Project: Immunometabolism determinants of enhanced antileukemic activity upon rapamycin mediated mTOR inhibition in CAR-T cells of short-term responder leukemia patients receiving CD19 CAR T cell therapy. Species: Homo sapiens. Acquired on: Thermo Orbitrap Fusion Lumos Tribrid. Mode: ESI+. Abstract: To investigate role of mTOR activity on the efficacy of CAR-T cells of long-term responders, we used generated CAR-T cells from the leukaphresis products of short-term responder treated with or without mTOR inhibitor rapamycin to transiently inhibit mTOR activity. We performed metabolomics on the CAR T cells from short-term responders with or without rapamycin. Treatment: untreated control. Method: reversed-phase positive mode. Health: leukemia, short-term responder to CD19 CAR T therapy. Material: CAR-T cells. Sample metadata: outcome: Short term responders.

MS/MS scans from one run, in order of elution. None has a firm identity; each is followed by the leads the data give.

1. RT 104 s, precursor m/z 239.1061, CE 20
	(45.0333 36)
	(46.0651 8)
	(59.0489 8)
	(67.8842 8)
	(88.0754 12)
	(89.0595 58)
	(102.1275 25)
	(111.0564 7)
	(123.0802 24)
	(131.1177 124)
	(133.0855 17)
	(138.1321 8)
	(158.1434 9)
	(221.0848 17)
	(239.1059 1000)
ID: [M+H]+ of C8H18N2O4S, probably 4-(2-Hydroxyethyl)-1-piperazineethanesulfonic acid, O=S(=O)(O)CCN1CCN(CCO)CC1. Class: Diazinanes. Estimated probability 0.84.
Structure candidates for C8H18N2O4S [M+H]+, most likely first: 84% 4-(2-Hydroxyethyl)-1-piperazineethanesulfonic acid, O=S(=O)(O)CCN1CCN(CCO)CC1; 16% none of these
Fragment ions: 45.0333 C2H5O+; 46.0651 C2H8N+; 59.0489 C3H7O+; 88.0754 C4H10NO+; 89.0595 C4H9O2+; 102.1275 C6H16N+; 123.0802 C8H11O+; 131.1177 C6H15N2O+; 133.0855 C6H13O3+; 239.1059 C8H19N2O4S+ (precursor)

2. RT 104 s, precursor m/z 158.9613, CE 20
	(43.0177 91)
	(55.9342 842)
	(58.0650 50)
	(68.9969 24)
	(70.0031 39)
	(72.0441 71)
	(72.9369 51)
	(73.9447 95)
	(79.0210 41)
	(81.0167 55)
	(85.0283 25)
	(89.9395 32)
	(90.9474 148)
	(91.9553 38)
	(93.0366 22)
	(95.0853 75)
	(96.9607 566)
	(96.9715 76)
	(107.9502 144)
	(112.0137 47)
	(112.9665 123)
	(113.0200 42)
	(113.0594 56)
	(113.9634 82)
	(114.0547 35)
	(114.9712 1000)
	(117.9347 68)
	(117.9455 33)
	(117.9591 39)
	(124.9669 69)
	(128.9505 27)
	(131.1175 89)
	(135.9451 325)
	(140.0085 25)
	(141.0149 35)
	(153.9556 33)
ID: Reads as inorganic or metal-containing ion. Estimated probability 0.80.

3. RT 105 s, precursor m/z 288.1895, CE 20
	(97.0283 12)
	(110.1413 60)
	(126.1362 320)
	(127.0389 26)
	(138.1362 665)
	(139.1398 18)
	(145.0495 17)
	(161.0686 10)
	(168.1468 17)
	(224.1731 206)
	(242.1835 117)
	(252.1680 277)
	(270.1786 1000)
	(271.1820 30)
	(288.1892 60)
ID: Losses from the precursor: H2O to 270.1786, 2 H2O to 252.1680, CH2O2 + H2O to 224.1731, C6H10O5 to 126.1362.
